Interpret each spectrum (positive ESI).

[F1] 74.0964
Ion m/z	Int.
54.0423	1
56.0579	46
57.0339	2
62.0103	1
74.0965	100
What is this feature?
Composition C4H12N+; not identified further. RT 0.6 min.

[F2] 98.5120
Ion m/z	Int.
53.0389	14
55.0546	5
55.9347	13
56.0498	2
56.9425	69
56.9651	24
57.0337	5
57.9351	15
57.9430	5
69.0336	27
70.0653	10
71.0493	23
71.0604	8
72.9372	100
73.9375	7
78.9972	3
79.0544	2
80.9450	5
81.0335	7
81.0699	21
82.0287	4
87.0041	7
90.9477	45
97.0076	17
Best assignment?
No formula scored well. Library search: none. RT 0.7 min.

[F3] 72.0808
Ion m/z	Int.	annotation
53.0389	2
55.0546	61	C4H7+
56.0498	2
57.0576	21
60.5202	1
72.0808	100	precursor
What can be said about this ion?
C4H10N+; most likely C4H9N as [M+H]+. No structure assigned. RT 0.5 min.
Structure candidates, most likely first: 25% Pyrrolidine, C1CCNC1 as [M+H]+; 5% 1-amino-2-methylpropan-2-ol, CC(C)(O)CN as [M+H-H2O]+; 70% other

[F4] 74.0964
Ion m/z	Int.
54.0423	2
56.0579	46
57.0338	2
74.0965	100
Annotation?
Composition C4H12N+; not identified further. RT 0.9 min.

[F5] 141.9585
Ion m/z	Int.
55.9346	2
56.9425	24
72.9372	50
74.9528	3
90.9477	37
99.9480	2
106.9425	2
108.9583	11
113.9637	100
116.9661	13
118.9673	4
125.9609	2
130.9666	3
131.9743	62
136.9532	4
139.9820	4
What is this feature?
Reads as inorganic or metal-containing ion. RT 0.7 min.

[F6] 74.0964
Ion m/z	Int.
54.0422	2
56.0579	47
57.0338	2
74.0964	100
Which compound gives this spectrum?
Composition C4H12N+; not identified further. RT 1.1 min.

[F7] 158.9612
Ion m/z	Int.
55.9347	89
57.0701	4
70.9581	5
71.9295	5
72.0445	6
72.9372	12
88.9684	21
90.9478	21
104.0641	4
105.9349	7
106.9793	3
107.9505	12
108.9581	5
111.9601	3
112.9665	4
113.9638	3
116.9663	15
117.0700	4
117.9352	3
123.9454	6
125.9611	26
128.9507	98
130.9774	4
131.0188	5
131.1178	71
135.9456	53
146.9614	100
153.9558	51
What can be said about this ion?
Reads as inorganic or metal-containing ion. RT 0.6 min.

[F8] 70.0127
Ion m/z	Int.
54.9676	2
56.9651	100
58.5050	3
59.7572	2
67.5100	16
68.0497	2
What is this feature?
Reads as inorganic or metal-containing ion. A better scan would help confirm this. RT 0.7 min.

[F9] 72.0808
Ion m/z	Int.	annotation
53.0388	2
55.0546	61	C4H7+
56.0498	2
57.0576	20
60.5201	2
72.0808	100	precursor
Which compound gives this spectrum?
Composition C4H10N+; not identified further. RT 1.0 min.

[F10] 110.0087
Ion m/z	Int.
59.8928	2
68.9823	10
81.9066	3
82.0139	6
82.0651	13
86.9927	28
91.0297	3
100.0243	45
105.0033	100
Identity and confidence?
Probably not a sample metabolite as such: magnesium adduct ion, MgC3H4NO2+. RT 0.7 min.

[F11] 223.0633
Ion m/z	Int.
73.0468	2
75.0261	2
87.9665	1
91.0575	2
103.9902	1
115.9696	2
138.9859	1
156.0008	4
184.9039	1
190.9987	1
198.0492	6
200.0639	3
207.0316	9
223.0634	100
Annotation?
Reads as siloxane background ion. RT 0.7 min.

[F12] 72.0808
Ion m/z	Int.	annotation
53.0389	2
55.0546	62	C4H7+
56.0498	1
57.0576	21
72.0808	100	precursor
Annotation?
C4H10N+; most likely C4H9N as [M+H]+. No structure assigned. RT 0.9 min.
Structure candidates, most likely first: 25% Pyrrolidine, C1CCNC1 as [M+H]+; 5% 1-amino-2-methylpropan-2-ol, CC(C)(O)CN as [M+H-H2O]+; 70% other

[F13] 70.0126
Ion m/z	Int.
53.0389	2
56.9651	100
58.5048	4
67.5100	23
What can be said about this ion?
Reads as inorganic or metal-containing ion. A better scan would help confirm this. RT 0.5 min.

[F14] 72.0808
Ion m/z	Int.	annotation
53.0389	2
55.0546	60	C4H7+
56.0498	2
57.0576	20
72.0808	100	precursor
Annotation?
Composition C4H10N+; not identified further. RT 0.7 min.

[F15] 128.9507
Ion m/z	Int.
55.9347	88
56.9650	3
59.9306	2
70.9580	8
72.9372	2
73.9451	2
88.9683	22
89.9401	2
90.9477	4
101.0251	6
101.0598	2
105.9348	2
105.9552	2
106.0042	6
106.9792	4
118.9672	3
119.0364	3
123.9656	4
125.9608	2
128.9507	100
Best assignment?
Reads as inorganic or metal-containing ion. RT 0.7 min.

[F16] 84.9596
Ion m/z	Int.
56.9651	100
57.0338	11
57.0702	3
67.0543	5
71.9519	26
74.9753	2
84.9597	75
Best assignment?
Precursor loses CO to 56.9651. No formula scored well. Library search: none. RT 0.6 min.

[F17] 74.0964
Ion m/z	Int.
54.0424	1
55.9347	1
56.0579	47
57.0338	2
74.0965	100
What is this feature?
Composition C4H12N+; not identified further. RT 1.0 min.

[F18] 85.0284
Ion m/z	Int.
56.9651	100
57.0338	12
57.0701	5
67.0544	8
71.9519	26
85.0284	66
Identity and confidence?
C4H5O2+; most likely C4H4O2 as [M+H]+. No structure assigned. RT 0.7 min.

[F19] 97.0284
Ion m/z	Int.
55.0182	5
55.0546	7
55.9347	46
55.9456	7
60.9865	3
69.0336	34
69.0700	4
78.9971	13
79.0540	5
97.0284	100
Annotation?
Ion formula probably C5H5O2+. RT 0.7 min.

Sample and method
Species: Homo sapiens
Preparation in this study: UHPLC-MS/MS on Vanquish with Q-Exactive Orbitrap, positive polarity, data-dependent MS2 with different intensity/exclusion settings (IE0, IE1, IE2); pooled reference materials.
Material: stool
Method: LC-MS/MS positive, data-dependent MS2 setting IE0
Extract: wet
Treatment: vegan diet
Data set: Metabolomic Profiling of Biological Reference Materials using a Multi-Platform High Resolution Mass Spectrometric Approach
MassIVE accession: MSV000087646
